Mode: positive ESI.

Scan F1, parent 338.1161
93.072	22	C7H9+
105.038	67
105.073	21
149.065	21	C4H7F2N4+
163.080	20	C5H9F2N4+
179.005	29
197.019	26
212.991	20
215.029	76
338.117	100	precursor
Ion formula probably C16H15F2N5Na+. This scan alone may not settle the call. (p = 0.63). RT 5.4 min.
Candidates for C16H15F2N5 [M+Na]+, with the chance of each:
- Nc1cnn2ccc(N3CCCC3c3cc(F)ccc3F)nc12: 31%
- none of these: 69%

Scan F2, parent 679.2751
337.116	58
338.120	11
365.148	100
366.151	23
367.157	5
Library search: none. Candidate ion formulas, none certain: C37H43O12+ (score 0.19, explains 97%). RT 2.8 min.

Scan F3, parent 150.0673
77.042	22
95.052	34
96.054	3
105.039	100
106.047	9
Likely formula C7H7N3O ([M+H]+, ion C7H8N3O+). Some main peaks are unassigned, so the spectrum may be mixed. RT 2.2 min.

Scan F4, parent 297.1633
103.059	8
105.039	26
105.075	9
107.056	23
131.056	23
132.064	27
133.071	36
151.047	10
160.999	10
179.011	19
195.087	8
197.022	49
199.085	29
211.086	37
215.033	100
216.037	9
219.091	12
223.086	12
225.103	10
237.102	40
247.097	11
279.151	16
Ion formula probably C18H21N2O2+. This scan alone may not settle the call. Some main peaks are unassigned, so the spectrum may be mixed. RT 3.8 min.

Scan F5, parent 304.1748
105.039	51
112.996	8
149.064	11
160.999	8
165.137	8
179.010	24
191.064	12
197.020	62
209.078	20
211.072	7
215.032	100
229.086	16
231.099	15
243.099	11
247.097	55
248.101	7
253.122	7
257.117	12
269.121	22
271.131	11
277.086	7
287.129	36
Ion formula probably C14H26NO6+. Another ion of the same compound would help confirm this. Some main peaks are unassigned, so the spectrum may be mixed. RT 4.7 min.

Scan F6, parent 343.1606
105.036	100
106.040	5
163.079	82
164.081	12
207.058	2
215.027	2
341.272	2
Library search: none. Candidate ion formulas, none certain: C18H23N4OS+ (score 0.14, explains 95%). RT 1.7 min.

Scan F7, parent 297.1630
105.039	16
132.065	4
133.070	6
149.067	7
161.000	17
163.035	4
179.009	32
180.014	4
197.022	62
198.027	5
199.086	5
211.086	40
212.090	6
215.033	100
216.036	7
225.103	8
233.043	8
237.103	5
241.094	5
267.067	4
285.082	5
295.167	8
Ion formula probably C18H21N2O2+. This scan alone may not settle the call. Some main peaks are unassigned, so the spectrum may be mixed. RT 3.9 min.

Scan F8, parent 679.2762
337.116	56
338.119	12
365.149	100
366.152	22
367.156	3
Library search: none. Candidate ion formulas, none certain: C37H43O12+ (score 0.17, explains 97%). RT 2.9 min.

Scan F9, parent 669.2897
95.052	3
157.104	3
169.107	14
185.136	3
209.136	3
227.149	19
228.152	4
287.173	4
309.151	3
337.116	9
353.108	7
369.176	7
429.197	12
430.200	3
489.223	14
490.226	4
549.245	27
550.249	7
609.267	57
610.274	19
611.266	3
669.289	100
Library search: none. Formula: undetermined. Precursor loses C2H4O2 to 609.267, C6H12O6 to 489.223. RT 5.3 min.

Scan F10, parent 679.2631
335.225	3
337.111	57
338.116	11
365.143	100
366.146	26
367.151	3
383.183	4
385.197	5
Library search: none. Candidate ion formulas, none certain: C33H43O15+ (score 0.32, explains 97%). RT 5.6 min.

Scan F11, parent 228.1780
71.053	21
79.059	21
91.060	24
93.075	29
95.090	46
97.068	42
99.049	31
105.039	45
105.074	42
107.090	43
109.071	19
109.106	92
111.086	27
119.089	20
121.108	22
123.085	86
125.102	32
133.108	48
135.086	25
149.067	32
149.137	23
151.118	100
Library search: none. Formula: undetermined. RT 3.4 min.

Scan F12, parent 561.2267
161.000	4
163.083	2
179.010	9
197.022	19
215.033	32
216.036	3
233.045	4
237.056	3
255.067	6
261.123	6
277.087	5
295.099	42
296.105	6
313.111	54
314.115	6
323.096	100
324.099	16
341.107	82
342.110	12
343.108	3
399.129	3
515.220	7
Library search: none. Candidate ion formulas, none certain: C28H37N2O8S+ (score 0.17, explains 97%); C31H33N2O8+ (score 0.10, explains 97%). RT 4.6 min.

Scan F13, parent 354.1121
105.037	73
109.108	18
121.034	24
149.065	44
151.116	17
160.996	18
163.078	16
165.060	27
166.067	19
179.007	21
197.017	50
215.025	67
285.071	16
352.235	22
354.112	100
Likely metal adduct ion. This scan alone may not settle the call. (p = 0.65). RT 5.3 min.

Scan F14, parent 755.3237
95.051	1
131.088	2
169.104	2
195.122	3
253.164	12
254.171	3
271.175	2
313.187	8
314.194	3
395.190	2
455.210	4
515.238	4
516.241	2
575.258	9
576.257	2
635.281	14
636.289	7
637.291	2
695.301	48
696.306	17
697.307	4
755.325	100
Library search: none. Formula: undetermined. Precursor loses C2H4O2 to 695.301, C6H12O6 to 575.258. RT 5.5 min.

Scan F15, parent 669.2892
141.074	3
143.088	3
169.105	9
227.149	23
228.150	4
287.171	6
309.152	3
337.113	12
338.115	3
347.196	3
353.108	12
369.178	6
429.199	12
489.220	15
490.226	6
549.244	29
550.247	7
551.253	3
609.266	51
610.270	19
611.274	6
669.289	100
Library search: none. Formula: undetermined. Precursor loses C2H4O2 to 609.266, C6H12O6 to 489.220. RT 5.3 min.

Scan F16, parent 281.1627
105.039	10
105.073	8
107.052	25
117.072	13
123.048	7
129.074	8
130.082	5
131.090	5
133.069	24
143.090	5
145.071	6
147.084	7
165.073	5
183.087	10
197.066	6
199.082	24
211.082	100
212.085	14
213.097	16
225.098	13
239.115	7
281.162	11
Ion formula probably C18H21N2O+. This scan alone may not settle the call. Some main peaks are unassigned, so the spectrum may be mixed. RT 5.1 min.

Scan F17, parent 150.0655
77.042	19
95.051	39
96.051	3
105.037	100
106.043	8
Ion formula probably C7H8N3O+. This scan alone may not settle the call. Some main peaks are unassigned, so the spectrum may be mixed. RT 1.7 min.

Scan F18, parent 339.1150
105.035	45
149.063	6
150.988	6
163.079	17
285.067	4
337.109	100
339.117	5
Tentatively Diethylene glycol dibenzoate, O=C(OCCOCCOC(=O)c1ccccc1)c1ccccc1 (C18H18O5, [M+Na]+). What was isolated is the M+2 isotope of that ion. (p = 0.53). RT 1.4 min.

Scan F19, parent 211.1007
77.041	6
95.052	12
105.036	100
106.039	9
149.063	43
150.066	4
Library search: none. Candidate ion formulas, none certain: C8H19O4S+ (score 0.22, explains 69%). RT 5.6 min.

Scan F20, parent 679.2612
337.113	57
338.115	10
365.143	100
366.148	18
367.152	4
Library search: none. Candidate ion formulas, none certain: C33H43O15+ (score 0.38, explains 97%). RT 1.7 min.

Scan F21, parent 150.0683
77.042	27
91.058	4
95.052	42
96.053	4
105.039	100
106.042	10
Ion formula probably C7H8N3O+. This scan alone may not settle the call. Some main peaks are unassigned, so the spectrum may be mixed. RT 2.7 min.

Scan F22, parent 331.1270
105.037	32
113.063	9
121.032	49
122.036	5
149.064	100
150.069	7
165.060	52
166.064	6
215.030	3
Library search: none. Candidate ion formulas, none certain: C18H17F2N2O2+ (score 0.81, explains 98%). If right, neutral C18H16F2N2O2, [M+H]+. RT 5.2 min.

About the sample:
Organism: Homo sapiens
Acquired on: maXis
Preparation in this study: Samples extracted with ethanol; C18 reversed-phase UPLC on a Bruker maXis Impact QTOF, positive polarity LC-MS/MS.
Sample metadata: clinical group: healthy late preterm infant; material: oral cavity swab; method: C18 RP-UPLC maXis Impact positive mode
